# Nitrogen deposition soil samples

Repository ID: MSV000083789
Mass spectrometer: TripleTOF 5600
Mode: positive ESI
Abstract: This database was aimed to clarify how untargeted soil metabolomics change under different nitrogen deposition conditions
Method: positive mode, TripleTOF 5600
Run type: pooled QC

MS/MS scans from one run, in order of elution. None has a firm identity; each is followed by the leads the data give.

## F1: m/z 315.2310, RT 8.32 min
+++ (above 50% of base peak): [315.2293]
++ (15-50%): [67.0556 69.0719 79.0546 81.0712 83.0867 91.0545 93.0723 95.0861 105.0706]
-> By mass alone: 95.0861 C7H11+, 91.0545 C7H7+, 83.0867 C6H11+, 81.0712 C6H9+, 79.0546 C6H7+. Possible markers: 91.0545 (benzyl or tropylium).

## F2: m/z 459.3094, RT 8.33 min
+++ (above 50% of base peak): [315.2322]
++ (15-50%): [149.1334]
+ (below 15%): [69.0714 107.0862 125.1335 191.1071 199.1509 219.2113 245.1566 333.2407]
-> [M+H]+ of C28H42O5; a weak lead is Chaxine B, CC(C)C(C)C=CC(C)C1CCC2C(=CC(=O)OC3(C)CCC(O)CC3=O)C(=O)CCC21C or something close to it.
Chance of each structure for C28H42O5 [M+H]+: Chaxine B, CC(C)C(C)C=CC(C)C1CCC2C(=CC(=O)OC3(C)CCC(O)CC3=O)C(=O)CCC21C: 41%; CC(C)C(C)C=CC(C)C1CCC2C(=CC(=O)OC3CCC(C)(O)C(=O)C3)C(=O)CCC21C: 16%; other: 43%

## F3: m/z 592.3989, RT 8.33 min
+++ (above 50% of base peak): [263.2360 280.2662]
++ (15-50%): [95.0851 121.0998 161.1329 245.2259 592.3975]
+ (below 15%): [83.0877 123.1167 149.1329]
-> By mass alone: 161.1329 C12H17+, 149.1329 C11H17+.

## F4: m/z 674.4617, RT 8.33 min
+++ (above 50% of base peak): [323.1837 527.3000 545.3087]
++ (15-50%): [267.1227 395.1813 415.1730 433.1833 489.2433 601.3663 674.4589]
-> Assigned ions: 545.3087 C31H45O8+, 433.1833 C23H29O8+, 323.1837 C18H27O5+, 267.1227 C14H19O5+. Likely CC(C)(C)c1cc(CCC(=O)OCC(CO)(CO)COC(=O)CCc2cc(C(C)(C)C)c(O)c(C(C)(C)C)c2)cc(C(C)(C)C)c1O (C39H60O8, [M+NH4]+).

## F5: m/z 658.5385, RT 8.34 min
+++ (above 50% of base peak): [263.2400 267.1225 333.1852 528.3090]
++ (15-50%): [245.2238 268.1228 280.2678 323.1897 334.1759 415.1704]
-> No annotation.

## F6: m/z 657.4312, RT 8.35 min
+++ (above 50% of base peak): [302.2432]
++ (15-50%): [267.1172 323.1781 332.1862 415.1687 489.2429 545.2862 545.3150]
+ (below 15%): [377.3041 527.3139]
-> Best ion formula, uncertain: C39H61O8+. This ion alone may not settle the call.

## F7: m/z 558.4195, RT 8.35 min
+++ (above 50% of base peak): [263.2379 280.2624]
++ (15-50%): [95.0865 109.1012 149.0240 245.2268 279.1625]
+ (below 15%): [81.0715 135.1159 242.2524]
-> By mass alone: 95.0865 C7H11+.

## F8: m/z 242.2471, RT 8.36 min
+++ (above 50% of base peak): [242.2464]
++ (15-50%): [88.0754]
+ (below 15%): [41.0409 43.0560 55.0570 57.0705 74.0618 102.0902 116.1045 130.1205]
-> [M+H]+ of C15H31NO; a weak lead is Pentadecanamide, CCCCCCCCCCCCCCC(N)=O or something close to it.
Chance of each structure for C15H31NO [M+H]+: Pentadecanamide, CCCCCCCCCCCCCCC(N)=O: 29%; other: 71%
